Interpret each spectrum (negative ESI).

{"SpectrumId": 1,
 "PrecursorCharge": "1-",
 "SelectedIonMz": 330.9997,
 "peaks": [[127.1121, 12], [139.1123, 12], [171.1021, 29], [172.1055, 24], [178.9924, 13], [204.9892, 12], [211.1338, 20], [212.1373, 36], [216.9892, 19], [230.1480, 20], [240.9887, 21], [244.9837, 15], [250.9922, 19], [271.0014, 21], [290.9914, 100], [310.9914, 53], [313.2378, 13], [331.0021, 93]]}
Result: Precursor loses HF to 310.9914. The spectrum may be mixed. Retention 6.4 min. Collision energy 40.

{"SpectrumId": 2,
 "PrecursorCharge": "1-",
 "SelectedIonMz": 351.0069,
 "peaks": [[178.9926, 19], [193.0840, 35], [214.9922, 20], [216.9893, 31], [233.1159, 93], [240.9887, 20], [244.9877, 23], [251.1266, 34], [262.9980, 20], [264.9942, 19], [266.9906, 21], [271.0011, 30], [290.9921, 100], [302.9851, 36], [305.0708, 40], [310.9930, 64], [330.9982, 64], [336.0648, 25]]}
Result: Precursor loses HF to 330.9982. The spectrum may be mixed. Retention 6.4 min. Collision energy 40.

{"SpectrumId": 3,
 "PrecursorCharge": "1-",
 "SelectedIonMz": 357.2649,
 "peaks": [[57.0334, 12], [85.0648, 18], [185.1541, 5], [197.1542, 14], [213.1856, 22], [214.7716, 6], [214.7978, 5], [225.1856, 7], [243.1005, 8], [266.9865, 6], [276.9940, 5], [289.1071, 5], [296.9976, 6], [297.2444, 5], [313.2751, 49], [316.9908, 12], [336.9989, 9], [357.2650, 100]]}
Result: Unknown. Retention 6.4 min. Collision energy 40.

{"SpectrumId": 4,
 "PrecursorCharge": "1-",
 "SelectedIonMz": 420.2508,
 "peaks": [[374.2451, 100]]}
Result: Best ion formula, uncertain: C22H34N3O5-. This ion alone may not settle the call. Retention 6.4 min. Collision energy 40.

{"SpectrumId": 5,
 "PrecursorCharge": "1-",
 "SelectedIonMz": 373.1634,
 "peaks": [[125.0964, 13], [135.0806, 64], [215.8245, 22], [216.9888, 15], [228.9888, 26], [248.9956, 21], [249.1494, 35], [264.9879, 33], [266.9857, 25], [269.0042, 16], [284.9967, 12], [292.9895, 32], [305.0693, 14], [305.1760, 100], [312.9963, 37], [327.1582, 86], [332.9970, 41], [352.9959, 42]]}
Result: Best ion formula, uncertain: C19H26NaO6-. This ion alone may not settle the call. The spectrum may be mixed. Retention 6.4 min. Collision energy 40.

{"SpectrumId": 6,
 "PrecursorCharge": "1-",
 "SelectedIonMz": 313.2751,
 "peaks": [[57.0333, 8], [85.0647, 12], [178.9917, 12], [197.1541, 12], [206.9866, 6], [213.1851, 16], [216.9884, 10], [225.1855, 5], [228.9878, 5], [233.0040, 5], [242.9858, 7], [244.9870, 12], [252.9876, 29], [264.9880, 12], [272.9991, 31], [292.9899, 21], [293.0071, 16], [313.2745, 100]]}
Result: No annotation. The spectrum may be mixed. Retention 6.4 min. Collision energy 40.

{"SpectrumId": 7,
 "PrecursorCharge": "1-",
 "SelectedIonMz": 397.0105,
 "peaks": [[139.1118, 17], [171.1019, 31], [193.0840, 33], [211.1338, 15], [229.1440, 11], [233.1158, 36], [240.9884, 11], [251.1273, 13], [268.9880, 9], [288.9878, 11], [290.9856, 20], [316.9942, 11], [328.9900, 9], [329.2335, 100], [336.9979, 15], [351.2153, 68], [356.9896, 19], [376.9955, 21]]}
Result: No confident match or formula. The spectrum may be mixed. Retention 6.4 min. Collision energy 40.

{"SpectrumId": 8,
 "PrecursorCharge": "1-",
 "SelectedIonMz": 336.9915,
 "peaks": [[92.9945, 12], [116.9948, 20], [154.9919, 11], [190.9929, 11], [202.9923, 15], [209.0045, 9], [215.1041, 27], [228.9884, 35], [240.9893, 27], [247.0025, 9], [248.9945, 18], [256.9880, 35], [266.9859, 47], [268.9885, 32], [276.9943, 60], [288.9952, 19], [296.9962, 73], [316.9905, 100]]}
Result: Reads as metal adduct ion. (p = 0.64) The spectrum may be mixed. Retention 6.4 min. Collision energy 40.

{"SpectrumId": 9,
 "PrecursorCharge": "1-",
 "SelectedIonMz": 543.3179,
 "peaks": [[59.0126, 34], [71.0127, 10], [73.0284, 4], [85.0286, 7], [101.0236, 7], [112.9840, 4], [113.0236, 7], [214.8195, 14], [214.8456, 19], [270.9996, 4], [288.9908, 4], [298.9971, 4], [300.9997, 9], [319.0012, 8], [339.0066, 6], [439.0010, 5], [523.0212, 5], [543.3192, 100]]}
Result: Not annotated. The spectrum may be mixed. Retention 6.4 min. Collision energy 40.

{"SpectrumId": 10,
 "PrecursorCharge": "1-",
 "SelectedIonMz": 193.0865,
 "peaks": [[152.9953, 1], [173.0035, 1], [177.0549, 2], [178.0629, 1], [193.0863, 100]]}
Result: C11H13O3-; most likely C11H14O3 as [M-H]-. No structure assigned. This scan alone may not settle the call. (p = 0.84). Retention 6.4 min. Collision energy 40.
Fragment ions: 193.0863 precursor | 178.0629 C10H10O3-• | 177.0549 C10H9O3- loss of CH4

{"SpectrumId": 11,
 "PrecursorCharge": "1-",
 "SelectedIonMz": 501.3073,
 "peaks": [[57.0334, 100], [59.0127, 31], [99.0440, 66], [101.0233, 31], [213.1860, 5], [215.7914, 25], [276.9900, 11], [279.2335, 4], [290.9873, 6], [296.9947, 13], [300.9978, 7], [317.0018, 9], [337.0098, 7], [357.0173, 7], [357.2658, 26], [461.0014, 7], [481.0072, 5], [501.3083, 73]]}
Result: Tentative formulas, best first: C26H45O9- (score 0.49, explains 39%). Retention 6.4 min. Collision energy 40.

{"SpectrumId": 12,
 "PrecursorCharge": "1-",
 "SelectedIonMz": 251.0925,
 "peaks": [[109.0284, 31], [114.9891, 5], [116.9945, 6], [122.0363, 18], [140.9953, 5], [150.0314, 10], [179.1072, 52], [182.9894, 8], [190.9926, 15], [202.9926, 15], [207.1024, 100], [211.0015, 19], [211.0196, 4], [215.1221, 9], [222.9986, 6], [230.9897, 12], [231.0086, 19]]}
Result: The ion is C13H15O5-. Retention 6.4 min. Collision energy 40.

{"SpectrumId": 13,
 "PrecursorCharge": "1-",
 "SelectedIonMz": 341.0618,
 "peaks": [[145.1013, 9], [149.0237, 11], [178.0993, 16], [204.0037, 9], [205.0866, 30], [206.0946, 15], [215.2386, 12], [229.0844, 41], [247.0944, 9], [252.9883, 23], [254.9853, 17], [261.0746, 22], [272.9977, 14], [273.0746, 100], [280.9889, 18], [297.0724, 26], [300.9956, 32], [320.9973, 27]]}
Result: Unknown. The spectrum may be mixed. Retention 6.4 min. Collision energy 40.

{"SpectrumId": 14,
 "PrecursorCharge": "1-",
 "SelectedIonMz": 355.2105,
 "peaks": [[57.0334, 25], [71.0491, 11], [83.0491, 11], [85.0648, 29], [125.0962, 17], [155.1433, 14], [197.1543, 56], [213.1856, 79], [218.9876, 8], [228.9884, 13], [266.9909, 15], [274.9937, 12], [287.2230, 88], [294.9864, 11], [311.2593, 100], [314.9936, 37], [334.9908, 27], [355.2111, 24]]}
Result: Unassigned. The spectrum may be mixed. Retention 6.4 min. Collision energy 40.

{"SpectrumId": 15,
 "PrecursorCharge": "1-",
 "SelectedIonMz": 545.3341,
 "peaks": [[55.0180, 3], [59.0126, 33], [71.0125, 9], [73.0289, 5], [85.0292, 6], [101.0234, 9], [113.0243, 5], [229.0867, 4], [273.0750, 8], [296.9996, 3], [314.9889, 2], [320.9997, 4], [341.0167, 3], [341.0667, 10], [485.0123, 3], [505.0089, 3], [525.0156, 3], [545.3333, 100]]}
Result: Tentative formulas, best first: C29H45N4O6- (score 0.11, explains 60%). The spectrum may be mixed. Retention 6.4 min. Collision energy 40.

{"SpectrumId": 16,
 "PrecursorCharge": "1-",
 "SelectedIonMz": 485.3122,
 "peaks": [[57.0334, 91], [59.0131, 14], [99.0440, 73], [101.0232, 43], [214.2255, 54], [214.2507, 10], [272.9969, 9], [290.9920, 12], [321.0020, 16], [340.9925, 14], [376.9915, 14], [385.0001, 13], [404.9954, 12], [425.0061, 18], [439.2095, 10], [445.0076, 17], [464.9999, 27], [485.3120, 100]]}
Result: Unassigned. The spectrum may be mixed. Retention 6.4 min. Collision energy 40.

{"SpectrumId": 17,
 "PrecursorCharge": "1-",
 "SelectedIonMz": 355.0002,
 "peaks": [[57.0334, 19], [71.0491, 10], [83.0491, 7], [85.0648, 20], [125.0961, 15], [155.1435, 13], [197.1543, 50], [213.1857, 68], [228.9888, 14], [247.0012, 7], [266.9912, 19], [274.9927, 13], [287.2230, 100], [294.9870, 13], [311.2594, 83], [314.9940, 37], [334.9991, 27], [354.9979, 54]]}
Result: Unknown. The spectrum may be mixed. Retention 6.4 min. Collision energy 40.

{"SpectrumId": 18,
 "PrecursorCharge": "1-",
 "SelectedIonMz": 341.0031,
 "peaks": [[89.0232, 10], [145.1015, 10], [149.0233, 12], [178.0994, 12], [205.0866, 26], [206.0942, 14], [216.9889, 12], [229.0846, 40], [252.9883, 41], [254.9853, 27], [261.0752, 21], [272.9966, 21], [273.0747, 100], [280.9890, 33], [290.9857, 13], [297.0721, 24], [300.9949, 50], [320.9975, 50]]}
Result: Not annotated. The spectrum may be mixed. Retention 6.5 min. Collision energy 40.

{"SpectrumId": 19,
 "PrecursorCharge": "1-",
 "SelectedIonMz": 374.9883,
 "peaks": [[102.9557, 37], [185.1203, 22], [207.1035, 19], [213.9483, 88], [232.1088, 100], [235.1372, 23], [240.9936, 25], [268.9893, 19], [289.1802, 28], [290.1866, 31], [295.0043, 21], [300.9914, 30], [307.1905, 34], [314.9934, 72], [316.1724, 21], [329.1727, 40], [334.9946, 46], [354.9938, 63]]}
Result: No confident match or formula. The spectrum may be mixed. Retention 6.5 min. Collision energy 40.

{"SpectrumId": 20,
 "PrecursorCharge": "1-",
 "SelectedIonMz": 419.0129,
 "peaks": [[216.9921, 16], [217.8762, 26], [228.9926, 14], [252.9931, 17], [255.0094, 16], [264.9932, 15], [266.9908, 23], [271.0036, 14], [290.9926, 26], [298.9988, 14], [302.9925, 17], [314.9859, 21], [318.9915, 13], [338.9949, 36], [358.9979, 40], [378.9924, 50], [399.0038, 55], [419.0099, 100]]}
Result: Reads as metal adduct ion. (p = 0.50) The spectrum may be mixed. Retention 6.5 min. Collision energy 40.

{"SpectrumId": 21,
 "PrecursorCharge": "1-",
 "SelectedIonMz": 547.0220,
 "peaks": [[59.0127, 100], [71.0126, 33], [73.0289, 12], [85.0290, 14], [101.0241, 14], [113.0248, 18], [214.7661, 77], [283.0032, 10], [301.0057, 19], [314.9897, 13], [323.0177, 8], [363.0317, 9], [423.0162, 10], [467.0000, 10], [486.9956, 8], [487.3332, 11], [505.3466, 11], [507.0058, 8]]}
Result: No annotation. The spectrum may be mixed. Retention 6.5 min. Collision energy 40.

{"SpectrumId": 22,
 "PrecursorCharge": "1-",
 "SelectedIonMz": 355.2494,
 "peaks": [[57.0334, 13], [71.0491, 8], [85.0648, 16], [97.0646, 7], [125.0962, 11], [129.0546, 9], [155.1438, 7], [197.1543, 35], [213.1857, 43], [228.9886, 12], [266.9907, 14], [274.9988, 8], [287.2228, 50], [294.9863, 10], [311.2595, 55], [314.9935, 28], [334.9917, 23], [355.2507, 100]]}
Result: Unknown. The spectrum may be mixed. Retention 6.5 min. Collision energy 40.

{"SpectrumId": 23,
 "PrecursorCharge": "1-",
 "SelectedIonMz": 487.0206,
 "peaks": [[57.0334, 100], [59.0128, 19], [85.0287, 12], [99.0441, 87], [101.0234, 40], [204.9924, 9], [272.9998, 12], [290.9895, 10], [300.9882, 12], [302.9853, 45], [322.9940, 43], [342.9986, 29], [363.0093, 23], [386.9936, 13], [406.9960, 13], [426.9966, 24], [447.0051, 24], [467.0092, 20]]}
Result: Not annotated. The spectrum may be mixed. Retention 6.5 min. Collision energy 40.

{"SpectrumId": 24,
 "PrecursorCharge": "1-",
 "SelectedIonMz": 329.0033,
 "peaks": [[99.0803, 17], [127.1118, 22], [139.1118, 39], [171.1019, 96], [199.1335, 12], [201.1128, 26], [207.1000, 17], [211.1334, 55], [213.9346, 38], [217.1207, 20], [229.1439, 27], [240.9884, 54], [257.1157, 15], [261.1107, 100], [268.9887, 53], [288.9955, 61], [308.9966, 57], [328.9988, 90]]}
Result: Unknown. The spectrum may be mixed. Retention 6.5 min. Collision energy 40.

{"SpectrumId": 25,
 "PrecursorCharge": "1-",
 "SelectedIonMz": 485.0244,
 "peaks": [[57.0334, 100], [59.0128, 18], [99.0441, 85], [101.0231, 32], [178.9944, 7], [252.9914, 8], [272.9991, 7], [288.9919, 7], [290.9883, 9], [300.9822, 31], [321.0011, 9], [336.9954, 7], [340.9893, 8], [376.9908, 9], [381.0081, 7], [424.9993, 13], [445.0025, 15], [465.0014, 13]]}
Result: No annotation. The spectrum may be mixed. Retention 6.5 min. Collision energy 40.

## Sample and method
Organism or sample type: Triticum aestivum
Acquired on: Thermo Q Exactive HF-X Orbitrap
Study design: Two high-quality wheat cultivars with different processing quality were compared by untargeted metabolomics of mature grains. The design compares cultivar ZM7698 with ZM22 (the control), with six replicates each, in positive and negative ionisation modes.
Method: negative polarity, C18
Material: grain
Strain: Zhengmai 7698
Extract: 80% methanol
Sample metadata: chromatography: Reversed phase; Thermo Hypersil GOLD C18 (100 x 2.1mm, 1.9um)
Title: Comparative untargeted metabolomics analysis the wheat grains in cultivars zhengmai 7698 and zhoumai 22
